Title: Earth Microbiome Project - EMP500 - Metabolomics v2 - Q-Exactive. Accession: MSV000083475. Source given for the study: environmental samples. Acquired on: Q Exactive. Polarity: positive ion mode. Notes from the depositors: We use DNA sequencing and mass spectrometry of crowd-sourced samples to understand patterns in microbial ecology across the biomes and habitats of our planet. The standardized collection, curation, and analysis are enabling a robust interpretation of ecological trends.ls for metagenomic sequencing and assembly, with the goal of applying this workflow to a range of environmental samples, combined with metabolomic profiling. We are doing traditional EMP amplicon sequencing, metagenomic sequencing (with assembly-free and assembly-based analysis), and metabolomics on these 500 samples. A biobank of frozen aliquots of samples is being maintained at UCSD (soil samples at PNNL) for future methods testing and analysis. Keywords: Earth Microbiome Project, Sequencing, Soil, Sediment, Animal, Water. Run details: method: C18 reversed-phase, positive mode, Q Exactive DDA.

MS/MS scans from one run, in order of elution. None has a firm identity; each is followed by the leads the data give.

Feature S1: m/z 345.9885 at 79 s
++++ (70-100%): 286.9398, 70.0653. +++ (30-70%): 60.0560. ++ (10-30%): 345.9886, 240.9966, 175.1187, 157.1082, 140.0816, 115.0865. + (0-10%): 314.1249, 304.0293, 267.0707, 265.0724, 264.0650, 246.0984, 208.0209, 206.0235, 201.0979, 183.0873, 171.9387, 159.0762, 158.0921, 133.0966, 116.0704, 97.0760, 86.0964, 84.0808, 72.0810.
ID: Low-mass fragments fit 140.0816 C6H10N3O+, 115.0865 C5H11N2O+, 70.0653 C4H8N+. Commonly read as 70.0653 (proline immonium), though other structures fit.

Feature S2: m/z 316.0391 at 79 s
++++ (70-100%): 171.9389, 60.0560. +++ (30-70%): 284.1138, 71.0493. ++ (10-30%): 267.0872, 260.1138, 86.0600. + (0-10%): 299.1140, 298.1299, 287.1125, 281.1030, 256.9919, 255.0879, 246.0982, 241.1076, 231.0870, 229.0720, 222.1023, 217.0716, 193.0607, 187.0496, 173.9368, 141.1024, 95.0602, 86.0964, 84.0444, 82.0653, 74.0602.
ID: Low-mass fragments fit 86.0964 C5H12N+, 86.0600 C4H8NO+, 71.0493 C4H7O+.

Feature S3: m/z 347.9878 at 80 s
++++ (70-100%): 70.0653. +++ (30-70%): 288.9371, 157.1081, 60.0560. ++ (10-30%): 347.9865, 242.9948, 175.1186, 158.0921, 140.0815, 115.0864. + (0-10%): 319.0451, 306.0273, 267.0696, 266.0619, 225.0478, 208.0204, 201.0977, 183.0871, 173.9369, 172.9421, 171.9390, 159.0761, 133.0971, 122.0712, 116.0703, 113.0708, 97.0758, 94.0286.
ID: Low-mass fragments fit 140.0815 C6H10N3O+, 115.0864 C5H11N2O+, 70.0653 C4H8N+. Commonly read as 70.0653 (proline immonium), though other structures fit.
